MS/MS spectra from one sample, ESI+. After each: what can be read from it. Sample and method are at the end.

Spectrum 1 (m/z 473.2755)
> 81.0701=100 = C6H9+
> 279.2315=94 = C18H31O2+
> 95.0856=87 = C7H11+
> 67.0546=60 = C5H7+
> 121.1012=54 = C9H13+
> 109.1013=47 = C8H13+
> 93.0700=45 = C7H9+
> 107.0856=37 = C8H11+
> 139.1118=36 = C9H15O+
> 123.1169=34 = C9H15+
> 135.1169=32 = C10H15+
> 69.0702=32 = C5H9+
> 261.2212=27 = C18H29O+
> 97.1013=27 = C7H13+
> 147.1169=24 = C11H15+
> 79.0545=22 = C6H7+
> 119.0856=21 = C9H11+
> 133.1013=21 = C10H13+
Assignment: Tentative composition C24H41O9+. Observed at 4.2 min.

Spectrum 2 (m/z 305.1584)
> 129.0183=100 = C5H5O4+
> 157.0134=57 = C6H5O5+
> 185.0810=27 = C9H13O4+
> 139.0027=25
> 147.0290=9 = C5H7O5+
> 57.0704=6 = C4H9+
Assignment: [M+H]+ of C14H24O7; a weak lead is 5-butoxy-3-butoxycarbonyl-3-hydroxy-5-oxopentanoic acid, CCCCOC(=O)CC(O)(CC(=O)O)C(=O)OCCCC or something close to it. Class: Carboxylic acids and derivatives. Observed at 4.3 min.
Structure candidates for C14H24O7 [M+H]+, most likely first: 5-butoxy-3-butoxycarbonyl-3-hydroxy-5-oxopentanoic acid, CCCCOC(=O)CC(O)(CC(=O)O)C(=O)OCCCC, p=0.36; 1,3-Dibutyl citrate, CCCCOC(=O)CC(O)(CC(=O)OCCCC)C(=O)O, p=0.22; CCCCOC(=O)CC(O)(CC(=O)OCC)C(=O)OCC, p=0.03; not listed, p=0.39

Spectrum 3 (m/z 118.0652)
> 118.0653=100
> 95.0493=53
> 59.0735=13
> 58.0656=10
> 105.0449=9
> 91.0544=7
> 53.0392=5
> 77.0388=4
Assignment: Ion formula C8H8N+; adduct and structure open. Observed at 4.3 min.

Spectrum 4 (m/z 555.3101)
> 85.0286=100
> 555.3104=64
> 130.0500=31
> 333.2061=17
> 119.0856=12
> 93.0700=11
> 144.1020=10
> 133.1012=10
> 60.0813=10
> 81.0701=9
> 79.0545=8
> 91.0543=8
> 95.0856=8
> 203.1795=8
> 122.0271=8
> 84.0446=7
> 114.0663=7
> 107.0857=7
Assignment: By mass alone: 133.1012 C10H13+, 130.0500 C5H8NO3+, 119.0856 C9H11+, 107.0857 C8H11+, 95.0856 C7H11+, 93.0700 C7H9+, 91.0543 C7H7+, 85.0286 C4H5O2+, 84.0446 C4H6NO+, 81.0701 C6H9+, 79.0545 C6H7+, 60.0813 C3H10N+. Commonly read as 85.0286 (the acylcarnitine marker), though other structures fit. Tentative formulas, best first: C28H47N2O7S+ 0.18. Observed at 4.3 min.

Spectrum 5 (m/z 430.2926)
> 412.2849=100 = C26H38NO3+ (loss of H2O)
> 337.2524=70 = C24H33O+ (loss of C2H7NO3)
> 76.0396=67 = C2H6NO2+
> 95.0856=52 = C7H11+
> 163.1121=51 = C11H15O+
> 81.0701=46 = C6H9+
> 158.0814=44 = C7H12NO3+ (*C(C)CCC(=O)NCC(=O)O)
> 107.0856=41 = C8H11+
> 121.1013=40 = C9H13+
> 219.1745=39 = C15H23O+
> 109.1013=38 = C8H13+
> 93.0700=38 = C7H9+
> 85.0286=38 = C4H5O2+
> 133.1014=35 = C10H13+
> 135.1169=33 = C10H15+
> 177.1276=33 = C12H17O+
> 161.1326=30 = C12H17+
> 255.2109=28 = C19H27+
Assignment: Likely glycohyocholic acid, CC(CCC(=O)NCC(=O)O)C1CCC2C3C(O)C(O)C4CC(O)CCC4(C)C3CCC12C (C26H43NO6, [M+H-2H2O]+). Class: Steroids and steroid derivatives. Observed at 4.3 min.
Structure candidates for C26H43NO6 [M+H-2H2O]+, most likely first: glycohyocholic acid, CC(CCC(=O)NCC(=O)O)C1CCC2C3C(O)C(O)C4CC(O)CCC4(C)C3CCC12C, p=0.82; not listed, p=0.18

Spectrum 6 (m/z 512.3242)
> 283.2417=100 = C21H31+
> 301.2520=95 = C21H33O+
> 337.2349=45
> 141.0183=25 = C6H5O4+
> 319.2628=22 = C21H35O2+
> 257.2264=12 = C19H29+
> 135.1168=11 = C10H15+
> 147.1169=9 = C11H15+
> 201.1637=9 = C15H21+
> 302.2554=9
> 227.1796=9 = C17H23+
> 95.0856=9 = C7H11+
> 173.1326=9 = C13H17+
> 284.2449=8
> 161.1326=8 = C12H17+
> 149.1327=8 = C11H17+
> 81.0702=7 = C6H9+
> 114.0663=7
Assignment: Likely formula C27H42O8 ([M+NH4]+, ion C27H46NO8+). This scan alone may not settle the call. Observed at 4.3 min.
Structure candidates for C27H42O8 [M+NH4]+, most likely first: CC(=O)C1CCC2C3CCC4CC(OC5OC(C(=O)O)C(O)C(O)C5O)CCC4(C)C3CCC12C (in silico), p=0.14; not listed, p=0.86

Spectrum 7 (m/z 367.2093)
> 85.0286=100 = C4H5O2+
> 367.2100=66 = C20H31O6+ (precursor)
> 187.1483=20 = C14H19+
> 60.0813=19
> 145.1013=15 = C11H13+
> 95.0857=14 = C7H11+
> 81.0701=13 = C6H9+
> 163.1485=12 = C12H19+
> 121.1013=12 = C9H13+
> 93.0700=10 = C7H9+
> 107.0856=10 = C8H11+
> 133.1013=9 = C10H13+
> 161.1329=8 = C12H17+
> 131.0857=8 = C10H11+
> 313.1796=8 = C20H25O3+ (loss of 3 H2O)
> 67.0546=7 = C5H7+
> 119.0857=7 = C9H11+
> 109.1013=7 = C8H13+
Assignment: Tentative composition C20H31O6+. This scan alone may not settle the call. Observed at 4.3 min.

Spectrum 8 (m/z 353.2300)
> 85.0286=100 = C4H5O2+
> 299.1997=45 = C20H27O2+ (loss of 3 H2O)
> 81.0701=44 = C6H9+
> 317.2111=40 = C20H29O3+ (loss of 2 H2O)
> 95.0856=38 = C7H11+
> 119.0857=31 = C9H11+
> 93.0700=29 = C7H9+
> 133.1013=27 = C10H13+
> 107.0857=25 = C8H11+
> 121.1013=23 = C9H13+
> 105.0700=22 = C8H9+
> 109.1013=21 = C8H13+
> 145.1014=20 = C11H13+
> 99.0806=20 = C6H11O+
> 335.2213=20 = C20H31O4+ (loss of H2O)
> 71.0495=19 = C4H7O+
> 67.0547=18 = C5H7+
> 113.0597=18 = C6H9O2+
Assignment: Likely formula C20H32O5 ([M+H]+, ion C20H33O5+). Observed at 4.3 min.

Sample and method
Organism or sample type: Homo sapiens
Mass spectrometer: Q Exactive
Extract: methanol
Clinical group: healthy
Method: C18 positive ESI, Q Exactive
Material: urine
Project: Amerindians UrbanizationGradient
